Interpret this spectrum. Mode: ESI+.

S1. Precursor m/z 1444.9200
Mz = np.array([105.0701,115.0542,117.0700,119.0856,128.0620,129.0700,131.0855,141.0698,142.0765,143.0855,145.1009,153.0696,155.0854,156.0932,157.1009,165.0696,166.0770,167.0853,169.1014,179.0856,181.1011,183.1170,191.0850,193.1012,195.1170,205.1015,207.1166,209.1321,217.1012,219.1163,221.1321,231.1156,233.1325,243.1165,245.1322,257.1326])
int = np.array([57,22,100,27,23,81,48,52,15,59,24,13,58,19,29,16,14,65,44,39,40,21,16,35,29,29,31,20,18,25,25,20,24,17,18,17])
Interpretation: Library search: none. No confident formula. Low-mass fragments fit 169.1014 C13H13+, 157.1009 C12H13+, 155.0854 C12H11+, 145.1009 C11H13+, 143.0855 C11H11+, 141.0698 C11H9+, 131.0855 C10H11+, 129.0700 C10H9+, 119.0856 C9H11+, 117.0700 C9H9+, 115.0542 C9H7+, 105.0701 C8H9+. It comes off at 7.7 min.

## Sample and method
Organisms in the study include: Homo sapiens, Felis catus
Acquired on: qExactive
Extract: 70% methanol swab extract
Method: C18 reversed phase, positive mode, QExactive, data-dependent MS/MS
Dataset: Fermentation Festival Samples GNPS
MassIVE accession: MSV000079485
